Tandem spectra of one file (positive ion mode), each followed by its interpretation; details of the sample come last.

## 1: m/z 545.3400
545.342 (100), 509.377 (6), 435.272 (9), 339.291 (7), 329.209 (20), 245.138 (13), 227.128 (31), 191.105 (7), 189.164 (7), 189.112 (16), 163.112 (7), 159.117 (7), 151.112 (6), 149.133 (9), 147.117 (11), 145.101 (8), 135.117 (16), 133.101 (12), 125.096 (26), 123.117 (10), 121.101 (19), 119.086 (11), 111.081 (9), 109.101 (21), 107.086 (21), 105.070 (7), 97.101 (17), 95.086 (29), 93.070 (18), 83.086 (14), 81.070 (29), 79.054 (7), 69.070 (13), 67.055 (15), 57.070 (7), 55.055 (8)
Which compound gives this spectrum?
By mass alone: 163.112 C11H15O+, 159.117 C12H15+, 151.112 C10H15O+, 149.133 C11H17+, 145.101 C11H13+, 123.117 C9H15+, 119.086 C9H11+, 111.081 C7H11O+, 109.101 C8H13+, 107.086 C8H11+, 105.070 C8H9+, 97.101 C7H13+, 95.086 C7H11+, 93.070 C7H9+, 83.086 C6H11+, 81.070 C6H9+, 79.054 C6H7+, 69.070 C5H9+, 67.055 C5H7+, 57.070 C4H9+, 55.055 C4H7+. No formula scored well. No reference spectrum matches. It comes off at 329 s.

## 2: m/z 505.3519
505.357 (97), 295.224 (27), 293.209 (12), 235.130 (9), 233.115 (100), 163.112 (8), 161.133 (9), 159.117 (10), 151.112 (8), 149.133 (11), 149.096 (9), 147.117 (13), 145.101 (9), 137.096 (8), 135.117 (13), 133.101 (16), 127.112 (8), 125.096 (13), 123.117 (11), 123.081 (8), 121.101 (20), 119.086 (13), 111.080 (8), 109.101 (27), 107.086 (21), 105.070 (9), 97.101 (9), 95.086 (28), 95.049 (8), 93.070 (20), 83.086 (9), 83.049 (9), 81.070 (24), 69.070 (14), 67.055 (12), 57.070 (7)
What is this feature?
By mass alone: 161.133 C12H17+, 159.117 C12H15+, 151.112 C10H15O+, 149.133 C11H17+, 149.096 C10H13O+, 145.101 C11H13+, 137.096 C9H13O+, 127.112 C8H15O+, 123.117 C9H15+, 119.086 C9H11+, 109.101 C8H13+, 107.086 C8H11+, 105.070 C8H9+, 97.101 C7H13+, 95.086 C7H11+, 95.049 C6H7O+, 93.070 C7H9+, 83.086 C6H11+, 83.049 C5H7O+, 81.070 C6H9+, 69.070 C5H9+, 67.055 C5H7+, 57.070 C4H9+. No formula scored well. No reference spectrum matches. It comes off at 330 s.

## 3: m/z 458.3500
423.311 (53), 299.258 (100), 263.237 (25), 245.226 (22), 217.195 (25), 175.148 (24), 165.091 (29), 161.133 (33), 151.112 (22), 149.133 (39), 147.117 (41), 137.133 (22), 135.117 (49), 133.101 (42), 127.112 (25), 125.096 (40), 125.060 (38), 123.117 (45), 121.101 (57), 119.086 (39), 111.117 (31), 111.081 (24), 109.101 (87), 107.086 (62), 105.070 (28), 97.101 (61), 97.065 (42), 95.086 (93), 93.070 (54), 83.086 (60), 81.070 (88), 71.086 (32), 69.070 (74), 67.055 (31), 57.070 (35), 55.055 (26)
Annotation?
C25H48NO6+; most likely C25H44O6 as [M+NH4]+. No structure assigned. Estimated probability 0.78. It comes off at 330 s.
Peaks:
423.311 C25H43O5+
299.258 C18H35O3+
263.237 C18H31O+
245.226 C18H29+
217.195 C16H25+
175.148 C13H19+
165.091 C10H13O2+
161.133 C12H17+
151.112 C10H15O+
149.133 C11H17+
137.133 C10H17+
127.112 C8H15O+
125.060 C7H9O2+
123.117 C9H15+
119.086 C9H11+
111.117 C8H15+
111.081 C7H11O+
109.101 C8H13+
107.086 C8H11+
105.070 C8H9+
97.101 C7H13+
97.065 C6H9O+
95.086 C7H11+
93.070 C7H9+
83.086 C6H11+
81.070 C6H9+
71.086 C5H11+
69.070 C5H9+
67.055 C5H7+
57.070 C4H9+
55.055 C4H7+

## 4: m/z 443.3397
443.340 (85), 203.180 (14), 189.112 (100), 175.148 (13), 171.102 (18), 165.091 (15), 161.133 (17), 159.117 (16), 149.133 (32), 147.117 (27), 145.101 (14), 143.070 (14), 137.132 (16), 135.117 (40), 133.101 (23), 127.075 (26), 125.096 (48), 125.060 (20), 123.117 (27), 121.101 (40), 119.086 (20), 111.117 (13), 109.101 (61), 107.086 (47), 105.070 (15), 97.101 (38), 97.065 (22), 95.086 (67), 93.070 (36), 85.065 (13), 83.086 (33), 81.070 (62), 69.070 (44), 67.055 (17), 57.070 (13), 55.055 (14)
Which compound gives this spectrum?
By mass alone: 161.133 C12H17+, 159.117 C12H15+, 149.133 C11H17+, 145.101 C11H13+, 137.132 C10H17+, 125.060 C7H9O2+, 123.117 C9H15+, 119.086 C9H11+, 111.117 C8H15+, 109.101 C8H13+, 107.086 C8H11+, 105.070 C8H9+, 97.101 C7H13+, 97.065 C6H9O+, 95.086 C7H11+, 93.070 C7H9+, 85.065 C5H9O+, 83.086 C6H11+, 81.070 C6H9+, 69.070 C5H9+, 67.055 C5H7+, 57.070 C4H9+, 55.055 C4H7+. No formula scored well. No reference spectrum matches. It comes off at 331 s.

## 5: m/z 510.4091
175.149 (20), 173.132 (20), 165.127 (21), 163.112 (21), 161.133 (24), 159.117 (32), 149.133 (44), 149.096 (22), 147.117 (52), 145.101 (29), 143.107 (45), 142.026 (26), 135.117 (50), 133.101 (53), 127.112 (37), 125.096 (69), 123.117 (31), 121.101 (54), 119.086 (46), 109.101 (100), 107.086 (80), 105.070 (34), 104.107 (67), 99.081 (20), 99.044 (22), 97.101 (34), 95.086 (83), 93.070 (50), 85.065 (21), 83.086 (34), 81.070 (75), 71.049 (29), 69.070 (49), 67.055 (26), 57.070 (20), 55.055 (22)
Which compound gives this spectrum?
By mass alone: 173.132 C13H17+, 161.133 C12H17+, 159.117 C12H15+, 149.133 C11H17+, 149.096 C10H13O+, 145.101 C11H13+, 123.117 C9H15+, 119.086 C9H11+, 109.101 C8H13+, 107.086 C8H11+, 105.070 C8H9+, 104.107 C5H14NO+, 99.081 C6H11O+, 99.044 C5H7O2+, 97.101 C7H13+, 95.086 C7H11+, 93.070 C7H9+, 85.065 C5H9O+, 83.086 C6H11+, 81.070 C6H9+, 71.049 C4H7O+, 69.070 C5H9+, 67.055 C5H7+, 57.070 C4H9+, 55.055 C4H7+. Often a marker: 104.107 (choline); isomers are possible. No formula scored well. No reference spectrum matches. It comes off at 332 s.

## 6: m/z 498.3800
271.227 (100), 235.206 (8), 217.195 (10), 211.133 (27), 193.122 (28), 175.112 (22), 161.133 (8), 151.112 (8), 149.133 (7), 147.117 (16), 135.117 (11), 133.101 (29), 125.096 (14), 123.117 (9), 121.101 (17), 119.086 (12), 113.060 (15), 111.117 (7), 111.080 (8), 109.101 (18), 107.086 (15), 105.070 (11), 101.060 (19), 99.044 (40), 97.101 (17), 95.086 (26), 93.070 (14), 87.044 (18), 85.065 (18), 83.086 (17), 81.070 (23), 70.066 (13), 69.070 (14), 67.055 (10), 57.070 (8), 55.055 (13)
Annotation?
Tentative composition C28H52NO6+. A better scan would help confirm this. Estimated probability 0.76. It comes off at 332 s.
Peaks:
271.227 C16H31O3+
235.206 C16H27O+
217.195 C16H25+
211.133 C12H19O3+
193.122 C12H17O2+
175.112 C12H15O+
161.133 C12H17+
151.112 C10H15O+
149.133 C11H17+
123.117 C9H15+
119.086 C9H11+
113.060 C6H9O2+
111.117 C8H15+
111.080 C7H11O+
109.101 C8H13+
107.086 C8H11+
105.070 C8H9+
101.060 C5H9O2+
99.044 C5H7O2+
97.101 C7H13+
95.086 C7H11+
93.070 C7H9+
87.044 C4H7O2+
85.065 C5H9O+
83.086 C6H11+
81.070 C6H9+
69.070 C5H9+
67.055 C5H7+
57.070 C4H9+
55.055 C4H7+

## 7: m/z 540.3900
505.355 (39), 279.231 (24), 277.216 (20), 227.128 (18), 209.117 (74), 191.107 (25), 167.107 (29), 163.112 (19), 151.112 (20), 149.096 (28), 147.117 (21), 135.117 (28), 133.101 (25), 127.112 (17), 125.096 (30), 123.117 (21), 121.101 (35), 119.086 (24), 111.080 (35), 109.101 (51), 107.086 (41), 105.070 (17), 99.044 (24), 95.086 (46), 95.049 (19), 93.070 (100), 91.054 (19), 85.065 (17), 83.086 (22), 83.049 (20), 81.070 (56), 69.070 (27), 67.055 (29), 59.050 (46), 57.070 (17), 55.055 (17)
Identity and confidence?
Tentative composition C30H54NO7+. Estimated probability 0.56. It comes off at 332 s.
Peaks:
505.355 C30H49O6+
279.231 C18H31O2+
277.216 C18H29O2+
227.128 C12H19O4+
209.117 C12H17O3+
191.107 C12H15O2+
167.107 C10H15O2+
163.112 C11H15O+
151.112 C10H15O+
149.096 C10H13O+
127.112 C8H15O+
123.117 C9H15+
119.086 C9H11+
111.080 C7H11O+
109.101 C8H13+
107.086 C8H11+
105.070 C8H9+
99.044 C5H7O2+
95.086 C7H11+
95.049 C6H7O+
93.070 C7H9+
91.054 C7H7+
85.065 C5H9O+
83.086 C6H11+
83.049 C5H7O+
81.070 C6H9+
69.070 C5H9+
67.055 C5H7+
59.050 C3H7O+
57.070 C4H9+
55.055 C4H7+

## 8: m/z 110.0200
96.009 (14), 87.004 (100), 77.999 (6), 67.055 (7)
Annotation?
Likely magnesium adduct ion: MgC2H4N3O+. A better scan would help confirm this. Estimated probability 0.90. It comes off at 333 s.

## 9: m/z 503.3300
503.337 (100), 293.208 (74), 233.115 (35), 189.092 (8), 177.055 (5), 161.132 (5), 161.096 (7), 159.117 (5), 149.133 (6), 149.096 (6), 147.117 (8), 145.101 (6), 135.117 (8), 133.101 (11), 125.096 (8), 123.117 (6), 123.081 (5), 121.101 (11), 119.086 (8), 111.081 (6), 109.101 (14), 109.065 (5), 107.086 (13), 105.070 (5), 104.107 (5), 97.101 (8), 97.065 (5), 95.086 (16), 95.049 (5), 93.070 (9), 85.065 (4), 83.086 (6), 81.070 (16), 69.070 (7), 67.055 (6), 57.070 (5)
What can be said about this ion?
By mass alone: 161.132 C12H17+, 159.117 C12H15+, 149.133 C11H17+, 145.101 C11H13+, 123.117 C9H15+, 119.086 C9H11+, 111.081 C7H11O+, 109.101 C8H13+, 107.086 C8H11+, 105.070 C8H9+, 104.107 C5H14NO+, 97.101 C7H13+, 97.065 C6H9O+, 95.086 C7H11+, 93.070 C7H9+, 85.065 C5H9O+, 83.086 C6H11+, 81.070 C6H9+, 69.070 C5H9+, 67.055 C5H7+, 57.070 C4H9+. No formula scored well. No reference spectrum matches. It comes off at 333 s.

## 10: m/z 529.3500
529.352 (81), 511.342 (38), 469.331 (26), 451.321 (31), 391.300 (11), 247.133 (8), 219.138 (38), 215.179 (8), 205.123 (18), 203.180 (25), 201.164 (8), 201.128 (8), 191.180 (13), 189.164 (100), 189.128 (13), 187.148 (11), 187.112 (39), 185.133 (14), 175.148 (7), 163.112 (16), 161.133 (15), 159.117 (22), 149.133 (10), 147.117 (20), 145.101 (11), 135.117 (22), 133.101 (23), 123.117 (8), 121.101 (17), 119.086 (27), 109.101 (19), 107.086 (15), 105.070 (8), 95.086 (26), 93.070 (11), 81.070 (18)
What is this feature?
C30H50NaO6+; most likely C30H50O6 as [M+Na]+. No structure assigned. A better scan would help confirm this. Estimated probability 0.76. It comes off at 333 s.
Peaks:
529.352 C30H50NaO6+ (precursor)
511.342 C30H48NaO5+
391.300 C28H39O+
247.133 C15H19O3+
219.138 C14H19O2+
215.179 C16H23+
205.123 C13H17O2+
203.180 C15H23+
201.164 C15H21+
201.128 C14H17O+
191.180 C14H23+
189.164 C14H21+
189.128 C13H17O+
187.148 C14H19+
187.112 C13H15O+
185.133 C14H17+
175.148 C13H19+
163.112 C11H15O+
161.133 C12H17+
159.117 C12H15+
149.133 C11H17+
145.101 C11H13+
123.117 C9H15+
119.086 C9H11+
109.101 C8H13+
107.086 C8H11+
105.070 C8H9+
95.086 C7H11+
93.070 C7H9+
81.070 C6H9+

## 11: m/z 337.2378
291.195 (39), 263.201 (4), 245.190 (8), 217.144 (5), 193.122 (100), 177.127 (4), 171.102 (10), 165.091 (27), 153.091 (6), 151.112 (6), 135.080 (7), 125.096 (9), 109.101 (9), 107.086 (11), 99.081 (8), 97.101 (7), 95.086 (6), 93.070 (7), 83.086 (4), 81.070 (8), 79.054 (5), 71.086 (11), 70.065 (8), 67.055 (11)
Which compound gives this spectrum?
A weak lead: FA 18:4;O2 ethyl ester, C20H32O4, [M+H]+. Estimated probability 0.57. It comes off at 333 s.
Peaks:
291.195 C18H27O3+
263.201 C17H27O2+
245.190 C17H25O+
217.144 C11H21O4+
193.122 C12H17O2+
177.127 C12H17O+
171.102 C9H15O3+
165.091 C10H13O2+
153.091 C9H13O2+
151.112 C10H15O+
135.080 C9H11O+
109.101 C8H13+
107.086 C8H11+
99.081 C6H11O+
97.101 C7H13+
95.086 C7H11+
93.070 C7H9+
83.086 C6H11+
81.070 C6H9+
79.054 C6H7+
71.086 C5H11+
67.055 C5H7+

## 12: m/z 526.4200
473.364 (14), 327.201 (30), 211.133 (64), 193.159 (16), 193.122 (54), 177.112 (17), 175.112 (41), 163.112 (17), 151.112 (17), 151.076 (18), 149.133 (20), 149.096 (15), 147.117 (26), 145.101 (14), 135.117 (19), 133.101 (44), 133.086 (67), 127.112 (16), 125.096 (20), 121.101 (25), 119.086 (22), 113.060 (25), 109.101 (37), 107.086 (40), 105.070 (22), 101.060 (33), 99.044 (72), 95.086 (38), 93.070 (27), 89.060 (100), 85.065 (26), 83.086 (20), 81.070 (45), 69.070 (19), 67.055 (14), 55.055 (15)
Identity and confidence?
By mass alone: 149.133 C11H17+, 145.101 C11H13+, 119.086 C9H11+, 109.101 C8H13+, 107.086 C8H11+, 105.070 C8H9+, 95.086 C7H11+, 93.070 C7H9+, 89.060 C4H9O2+, 85.065 C5H9O+, 83.086 C6H11+, 81.070 C6H9+, 69.070 C5H9+, 67.055 C5H7+, 55.055 C4H7+. Often a marker: 89.060 (polyethylene glycol unit); isomers are possible. No formula scored well. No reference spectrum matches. It comes off at 334 s.

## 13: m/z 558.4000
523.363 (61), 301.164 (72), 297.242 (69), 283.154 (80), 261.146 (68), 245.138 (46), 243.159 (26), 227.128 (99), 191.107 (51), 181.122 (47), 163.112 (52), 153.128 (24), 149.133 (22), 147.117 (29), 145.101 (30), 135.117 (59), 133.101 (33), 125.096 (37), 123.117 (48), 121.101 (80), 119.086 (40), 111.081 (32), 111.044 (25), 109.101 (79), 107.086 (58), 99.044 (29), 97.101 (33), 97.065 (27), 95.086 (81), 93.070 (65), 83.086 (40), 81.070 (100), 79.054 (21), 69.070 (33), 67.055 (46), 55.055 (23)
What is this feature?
Tentative composition C30H56NO8+. Estimated probability 0.64. It comes off at 335 s.
Structure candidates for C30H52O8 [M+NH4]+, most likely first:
CCC(O)C(C)C1OC1CC(C)CCCC(C)C1OC(=O)CC(O)CCC(C)(O)C(OC(C)=O)C=CC1C: 0.05
CCC(O)C(C)C1OC1CC(C)C=CCC(C)C1OC(=O)CC(O)CCC(C)(O)C(OC(C)=O)CCC1C: 0.04
CCC(O)C(C)C1OC1CC(C)CCC=C(C)C1OC(=O)CC(O)CCC(C)(O)C(OC(C)=O)CCC1C: 0.04
not listed: 0.87
Peaks:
523.363 C30H51O7+
301.164 C15H25O6+
297.242 C18H33O3+
283.154 C15H23O5+
245.138 C12H21O5+
243.159 C13H23O4+
227.128 C12H19O4+
191.107 C12H15O2+
181.122 C11H17O2+
163.112 C11H15O+
153.128 C10H17O+
149.133 C11H17+
145.101 C11H13+
123.117 C9H15+
119.086 C9H11+
111.081 C7H11O+
111.044 C6H7O2+
109.101 C8H13+
107.086 C8H11+
99.044 C5H7O2+
97.101 C7H13+
97.065 C6H9O+
95.086 C7H11+
93.070 C7H9+
83.086 C6H11+
81.070 C6H9+
79.054 C6H7+
69.070 C5H9+
67.055 C5H7+
55.055 C4H7+

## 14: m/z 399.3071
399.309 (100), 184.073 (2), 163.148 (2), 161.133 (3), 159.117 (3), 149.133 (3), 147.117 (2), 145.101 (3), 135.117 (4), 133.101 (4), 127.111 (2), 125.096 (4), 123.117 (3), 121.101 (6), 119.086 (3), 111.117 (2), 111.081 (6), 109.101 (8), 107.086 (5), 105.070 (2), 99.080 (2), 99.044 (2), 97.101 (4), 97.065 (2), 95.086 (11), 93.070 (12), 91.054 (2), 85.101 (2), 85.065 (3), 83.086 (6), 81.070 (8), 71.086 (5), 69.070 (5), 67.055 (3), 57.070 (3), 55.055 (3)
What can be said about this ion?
C21H44NaO5+; most likely C21H44O5 as [M+Na]+. No structure assigned. Another ion of the same compound would help confirm this. Estimated probability 0.72. It comes off at 336 s.
Peaks:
399.309 C21H44NaO5+ (precursor)
163.148 C12H19+
161.133 C12H17+
159.117 C12H15+
149.133 C11H17+
145.101 C11H13+
127.111 C8H15O+
123.117 C9H15+
119.086 C9H11+
111.117 C8H15+
111.081 C7H11O+
109.101 C8H13+
107.086 C8H11+
105.070 C8H9+
99.080 C6H11O+
99.044 C5H7O2+
97.101 C7H13+
97.065 C6H9O+
95.086 C7H11+
93.070 C7H9+
91.054 C7H7+
85.101 C6H13+
85.065 C5H9O+
83.086 C6H11+
81.070 C6H9+
71.086 C5H11+
69.070 C5H9+
67.055 C5H7+
57.070 C4H9+
55.055 C4H7+

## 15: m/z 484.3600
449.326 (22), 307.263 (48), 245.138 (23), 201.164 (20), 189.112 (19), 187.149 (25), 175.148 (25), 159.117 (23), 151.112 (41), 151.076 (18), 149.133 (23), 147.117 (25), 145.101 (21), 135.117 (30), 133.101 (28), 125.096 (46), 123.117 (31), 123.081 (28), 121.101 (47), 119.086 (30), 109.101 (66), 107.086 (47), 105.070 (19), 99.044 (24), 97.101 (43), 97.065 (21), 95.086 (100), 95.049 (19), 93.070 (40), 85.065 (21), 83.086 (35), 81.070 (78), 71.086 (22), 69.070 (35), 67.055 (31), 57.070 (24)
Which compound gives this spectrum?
By mass alone: 159.117 C12H15+, 151.112 C10H15O+, 149.133 C11H17+, 145.101 C11H13+, 123.117 C9H15+, 119.086 C9H11+, 109.101 C8H13+, 107.086 C8H11+, 105.070 C8H9+, 97.101 C7H13+, 97.065 C6H9O+, 95.086 C7H11+, 93.070 C7H9+, 85.065 C5H9O+, 83.086 C6H11+, 81.070 C6H9+, 71.086 C5H11+, 69.070 C5H9+, 67.055 C5H7+, 57.070 C4H9+. Tentative formulas, best first: C34H46NO+ 0.10. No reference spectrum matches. It comes off at 336 s.

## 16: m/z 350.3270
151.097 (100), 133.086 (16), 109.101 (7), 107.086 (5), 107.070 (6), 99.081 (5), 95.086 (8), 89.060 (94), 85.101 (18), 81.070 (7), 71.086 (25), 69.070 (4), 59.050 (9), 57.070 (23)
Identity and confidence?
Tentatively 2-[2-(2-tridecoxyethoxy)ethoxy]ethanol, CCCCCCCCCCCCCOCCOCCOCCO or a related isomer (C19H40O4, [M+NH4]+). Likely class: Organooxygen compounds. Estimated probability 0.56. It comes off at 336 s.
Structure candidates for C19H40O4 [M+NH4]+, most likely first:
2-[2-(2-tridecoxyethoxy)ethoxy]ethanol, CCCCCCCCCCCCCOCCOCCOCCO: 0.56
2-[2-[2-(11-methyldodecoxy)ethoxy]ethoxy]ethanol, CC(C)CCCCCCCCCCOCCOCCOCCO: 0.07
not listed: 0.37
Peaks:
151.097 C6H15O4+
109.101 C8H13+
107.086 C8H11+
107.070 C4H11O3+
99.081 C6H11O+
95.086 C7H11+
85.101 C6H13+
81.070 C6H9+
71.086 C5H11+
69.070 C5H9+
59.050 C3H7O+
57.070 C4H9+

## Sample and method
Sample origin: Homo sapiens
MS platform: Q Exactive
Preparation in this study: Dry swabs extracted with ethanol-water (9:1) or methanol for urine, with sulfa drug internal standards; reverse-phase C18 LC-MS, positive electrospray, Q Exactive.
Clinical group: healthy
Method: C18 positive ESI, Q Exactive
Material: feces
Extract: ethanol-water (9:1)
Dataset: Amerindians UrbanizationGradient
Tags: feces, urine, skin, urban
